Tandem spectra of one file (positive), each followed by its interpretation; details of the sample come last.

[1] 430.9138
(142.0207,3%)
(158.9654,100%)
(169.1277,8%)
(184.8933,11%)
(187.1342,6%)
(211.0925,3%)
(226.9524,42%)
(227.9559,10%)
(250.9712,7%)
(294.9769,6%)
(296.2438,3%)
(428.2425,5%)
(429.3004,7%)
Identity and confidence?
Reads as inorganic or metal-containing ion. (p = 0.80). RT 12.2 min.

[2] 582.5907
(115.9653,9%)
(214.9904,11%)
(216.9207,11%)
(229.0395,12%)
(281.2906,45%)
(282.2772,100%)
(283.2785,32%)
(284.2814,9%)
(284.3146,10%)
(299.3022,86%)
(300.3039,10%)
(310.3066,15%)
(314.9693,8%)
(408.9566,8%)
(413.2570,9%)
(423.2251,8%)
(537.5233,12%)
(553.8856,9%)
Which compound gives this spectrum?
Best ion formula, uncertain: C36H76N3O2+. A better scan would help confirm this. Much of the strong signal is not assigned to this ion. RT 10.5 min.

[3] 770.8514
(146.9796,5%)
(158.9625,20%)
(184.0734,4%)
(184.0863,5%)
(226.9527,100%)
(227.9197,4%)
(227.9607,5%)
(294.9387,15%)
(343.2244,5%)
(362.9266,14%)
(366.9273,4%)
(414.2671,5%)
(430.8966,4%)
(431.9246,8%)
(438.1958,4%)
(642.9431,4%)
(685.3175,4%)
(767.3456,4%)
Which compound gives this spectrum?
Probably not a sample metabolite as such: salt cluster ion, C11H7O18F6Na10+. (p = 0.90). RT 12.3 min.

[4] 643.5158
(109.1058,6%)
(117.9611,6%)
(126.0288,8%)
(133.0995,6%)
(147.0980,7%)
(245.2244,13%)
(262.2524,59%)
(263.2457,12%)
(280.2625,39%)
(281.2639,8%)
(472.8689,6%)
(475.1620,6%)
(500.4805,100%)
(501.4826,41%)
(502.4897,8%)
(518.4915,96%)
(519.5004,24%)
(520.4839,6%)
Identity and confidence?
Ion formula C36H72N2O5P+; adduct and structure open. Likely class: Sphingolipids. (p = 0.98). RT 12.2 min.
Annotated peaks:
245.2244: C13H29N2O2+
262.2524: C18H32N+
280.2625: C18H34NO+
518.4915: C34H64NO2+
520.4839: C30H67NO3P+

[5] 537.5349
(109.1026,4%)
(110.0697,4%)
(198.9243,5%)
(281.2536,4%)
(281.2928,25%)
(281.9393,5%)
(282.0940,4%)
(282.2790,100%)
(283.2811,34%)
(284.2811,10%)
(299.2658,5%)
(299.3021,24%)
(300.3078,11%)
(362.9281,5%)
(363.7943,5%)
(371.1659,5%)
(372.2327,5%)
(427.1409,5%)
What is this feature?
Ion formula C34H69N2O2+; adduct and structure open. A better scan would help confirm this. RT 10.4 min.

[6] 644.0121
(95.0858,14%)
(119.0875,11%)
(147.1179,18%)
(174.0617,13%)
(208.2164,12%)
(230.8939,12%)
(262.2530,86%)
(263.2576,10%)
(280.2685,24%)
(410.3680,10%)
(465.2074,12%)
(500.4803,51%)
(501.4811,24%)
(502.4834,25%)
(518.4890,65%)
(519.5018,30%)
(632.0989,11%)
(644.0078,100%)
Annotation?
Small ions: 147.1179 C11H15+, 95.0858 C7H11+. RT 12.4 min.

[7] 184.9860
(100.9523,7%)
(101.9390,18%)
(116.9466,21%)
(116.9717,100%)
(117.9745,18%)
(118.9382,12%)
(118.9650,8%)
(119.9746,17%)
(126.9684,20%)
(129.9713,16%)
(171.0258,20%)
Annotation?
Reads as inorganic or metal-containing ion. A better scan would help confirm this. (p = 0.78). RT 10.7 min.

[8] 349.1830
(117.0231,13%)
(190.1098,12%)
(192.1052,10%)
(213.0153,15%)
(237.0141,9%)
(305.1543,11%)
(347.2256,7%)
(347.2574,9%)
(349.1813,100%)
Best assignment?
Best ion formula, uncertain: C18H23F2N4O+. RT 12.0 min.

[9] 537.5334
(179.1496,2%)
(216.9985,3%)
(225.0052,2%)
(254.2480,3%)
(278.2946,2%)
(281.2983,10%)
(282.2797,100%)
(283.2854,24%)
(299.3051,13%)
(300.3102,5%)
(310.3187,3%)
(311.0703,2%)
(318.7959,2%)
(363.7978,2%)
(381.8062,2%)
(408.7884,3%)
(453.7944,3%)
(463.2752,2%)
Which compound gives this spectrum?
[M+H]+ of C34H68N2O2; a weak lead is N-[2-(hexadecanoylamino)ethyl]hexadecanamide, CCCCCCCCCCCCCCCC(=O)NCCNC(=O)CCCCCCCCCCCCCCC or something close to it. Likely class: Fatty Acyls. A better scan would help confirm this. (p = 0.59). RT 10.4 min.
Annotated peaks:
282.2797: C18H36NO+
299.3051: C18H39N2O+
Possible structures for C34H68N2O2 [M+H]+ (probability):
N-[2-(hexadecanoylamino)ethyl]hexadecanamide, CCCCCCCCCCCCCCCC(=O)NCCNC(=O)CCCCCCCCCCCCCCC: 59%
not listed: 41%

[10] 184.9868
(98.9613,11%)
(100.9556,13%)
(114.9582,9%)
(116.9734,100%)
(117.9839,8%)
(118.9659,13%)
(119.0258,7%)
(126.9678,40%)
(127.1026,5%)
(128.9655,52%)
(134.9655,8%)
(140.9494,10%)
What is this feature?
Reads as inorganic or metal-containing ion. (p = 0.80). RT 10.5 min.

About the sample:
Sample origin: Oculina patagonica
Instrument: maXis
Material: coral tissue
Method: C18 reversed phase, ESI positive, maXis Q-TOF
Setting: 20 °C
Treatment: coral with the two vibrios in separate membranes
Title: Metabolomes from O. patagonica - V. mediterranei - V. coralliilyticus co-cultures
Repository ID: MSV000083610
